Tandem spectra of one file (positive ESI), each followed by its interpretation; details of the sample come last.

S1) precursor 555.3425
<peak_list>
<peak m_z="211.132" abundance="0.06"/>
<peak m_z="357.187" abundance="0.16"/>
<peak m_z="358.193" abundance="0.02"/>
<peak m_z="385.221" abundance="0.05"/>
<peak m_z="386.225" abundance="0.01"/>
<peak m_z="409.290" abundance="0.27" ion="C22H42NaO5+ (loss of C6H10O4)"/>
<peak m_z="410.296" abundance="0.07"/>
<peak m_z="411.301" abundance="0.02"/>
<peak m_z="555.348" abundance="1.00" ion="C28H52NaO9+ (precursor)"/>
</peak_list>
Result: Tentatively CCCCCCCCCC(CC(=O)O)OC(=O)CC(CCCCCCC)OC1OC(C)C(O)C(O)C1O or a related isomer (C28H52O9, [M+Na]+). Likely class: Fatty Acyls. Confidence 0.52. Eluted at 3.9 min.
Candidates for C28H52O9 [M+Na]+, with the chance of each: CCCCCCCCCC(CC(=O)O)OC(=O)CC(CCCCCCC)OC1OC(C)C(O)C(O)C1O: 40%; CCCCCCCCCC(CC(=O)OC(CCCCCCC)CC(=O)O)OC1OC(C)C(O)C(O)C1O: 15%; something else: 45%

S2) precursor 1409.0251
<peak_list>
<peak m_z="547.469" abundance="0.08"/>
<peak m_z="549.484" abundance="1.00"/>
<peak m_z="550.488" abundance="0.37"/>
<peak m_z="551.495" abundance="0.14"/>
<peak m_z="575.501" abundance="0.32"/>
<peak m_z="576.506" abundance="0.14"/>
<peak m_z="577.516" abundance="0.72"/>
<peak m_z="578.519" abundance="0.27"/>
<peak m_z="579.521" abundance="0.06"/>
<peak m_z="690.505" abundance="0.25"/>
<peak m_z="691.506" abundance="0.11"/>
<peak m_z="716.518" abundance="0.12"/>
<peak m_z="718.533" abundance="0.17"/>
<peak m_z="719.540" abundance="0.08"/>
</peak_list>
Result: Ion formula probably C76H148NO17P2+. Some main peaks are unassigned, so the spectrum may be mixed. Eluted at 4.5 min.

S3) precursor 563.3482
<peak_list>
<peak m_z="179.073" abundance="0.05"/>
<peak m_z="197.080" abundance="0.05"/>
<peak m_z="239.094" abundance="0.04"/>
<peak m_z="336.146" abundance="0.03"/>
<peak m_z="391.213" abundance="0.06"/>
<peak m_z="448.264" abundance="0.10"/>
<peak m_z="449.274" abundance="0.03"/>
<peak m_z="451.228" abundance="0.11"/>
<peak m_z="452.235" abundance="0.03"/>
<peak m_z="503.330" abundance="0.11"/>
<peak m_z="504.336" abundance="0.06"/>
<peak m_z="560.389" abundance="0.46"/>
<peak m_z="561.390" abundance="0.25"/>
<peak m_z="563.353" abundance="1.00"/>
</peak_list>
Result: Likely formula C30H52O8 ([M+Na]+, ion C30H52NaO8+). Eluted at 5.5 min.

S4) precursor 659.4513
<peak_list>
<peak m_z="223.141" abundance="0.07" ion="C10H20N2NaO2+"/>
<peak m_z="269.150" abundance="0.15"/>
<peak m_z="333.139" abundance="0.07"/>
<peak m_z="334.123" abundance="0.06"/>
<peak m_z="381.269" abundance="0.08" ion="C19H38N2NaO4+"/>
<peak m_z="417.267" abundance="0.07" ion="C25H37O5+"/>
<peak m_z="443.327" abundance="0.06"/>
<peak m_z="465.328" abundance="0.06"/>
<peak m_z="487.313" abundance="0.07" ion="C26H44N2NaO5+ (loss of C10H20O2)"/>
<peak m_z="488.310" abundance="0.06"/>
<peak m_z="577.456" abundance="0.07"/>
<peak m_z="599.437" abundance="0.24" ion="C34H60N2NaO5+ (loss of C2H4O2)"/>
<peak m_z="600.439" abundance="0.10"/>
<peak m_z="659.457" abundance="1.00" ion="C36H64N2NaO7+ (precursor)"/>
</peak_list>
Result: Likely formula C36H64N2O7 ([M+Na]+, ion C36H64N2NaO7+). Likely class: Carboxylic acids and derivatives. Confidence 0.88. Eluted at 5.9 min.

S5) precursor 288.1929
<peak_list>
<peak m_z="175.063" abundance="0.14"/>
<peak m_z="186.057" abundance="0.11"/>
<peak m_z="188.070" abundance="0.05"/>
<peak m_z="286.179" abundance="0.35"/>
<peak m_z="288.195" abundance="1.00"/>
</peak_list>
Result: Ion formula probably C18H26NO2+. Eluted at 5.9 min.

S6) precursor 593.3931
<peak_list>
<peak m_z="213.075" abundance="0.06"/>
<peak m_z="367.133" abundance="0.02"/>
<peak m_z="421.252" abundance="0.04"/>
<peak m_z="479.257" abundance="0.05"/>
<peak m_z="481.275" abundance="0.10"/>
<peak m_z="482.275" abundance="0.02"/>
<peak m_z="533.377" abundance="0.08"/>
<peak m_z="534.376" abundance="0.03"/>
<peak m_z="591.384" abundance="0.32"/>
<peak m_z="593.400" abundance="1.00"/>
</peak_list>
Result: Ion formula C32H58NaO8+; adduct and structure open. Eluted at 6.0 min.

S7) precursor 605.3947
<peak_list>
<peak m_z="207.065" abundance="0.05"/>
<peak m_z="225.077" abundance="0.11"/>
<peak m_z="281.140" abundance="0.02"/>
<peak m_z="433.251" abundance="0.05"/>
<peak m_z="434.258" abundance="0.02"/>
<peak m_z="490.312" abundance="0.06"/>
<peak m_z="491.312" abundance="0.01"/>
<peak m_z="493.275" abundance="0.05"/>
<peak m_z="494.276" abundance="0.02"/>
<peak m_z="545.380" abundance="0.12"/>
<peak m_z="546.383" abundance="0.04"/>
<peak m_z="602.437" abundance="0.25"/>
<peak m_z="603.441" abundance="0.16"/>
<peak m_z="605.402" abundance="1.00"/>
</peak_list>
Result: Ion formula probably C33H58NaO8+. Eluted at 6.2 min.

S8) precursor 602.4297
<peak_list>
<peak m_z="207.063" abundance="0.05"/>
<peak m_z="225.075" abundance="0.13"/>
<peak m_z="281.137" abundance="0.02"/>
<peak m_z="337.197" abundance="0.02"/>
<peak m_z="376.169" abundance="0.02" ion="C18H27NNaO6+"/>
<peak m_z="378.188" abundance="0.03" ion="C18H29NNaO6+"/>
<peak m_z="433.251" abundance="0.03" ion="C23H38NaO6+ (loss of C11H23N)"/>
<peak m_z="488.295" abundance="0.05" ion="C26H43NNaO6+ (loss of C8H18)"/>
<peak m_z="490.312" abundance="0.14" ion="C26H45NNaO6+ (loss of C8H16)"/>
<peak m_z="491.311" abundance="0.05"/>
<peak m_z="493.273" abundance="0.08"/>
<peak m_z="545.378" abundance="0.08" ion="C31H54NaO6+ (loss of C3H7N)"/>
<peak m_z="600.420" abundance="0.18"/>
<peak m_z="602.436" abundance="1.00" ion="C34H61NNaO6+ (precursor)"/>
</peak_list>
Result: Ion formula probably C34H61NNaO6+. Confidence 0.51. Eluted at 6.2 min.

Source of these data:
Species: Pseudomonas
Mass spectrometer: micrOTOF-Q II
Preparation in this study: Isolates cultured and extracted; LC-MS/MS on a Bruker micrOTOF-Q II.
Method: micrOTOF-Q II LC-MS/MS
Dataset: 262 Pseudomonas Collection
MassIVE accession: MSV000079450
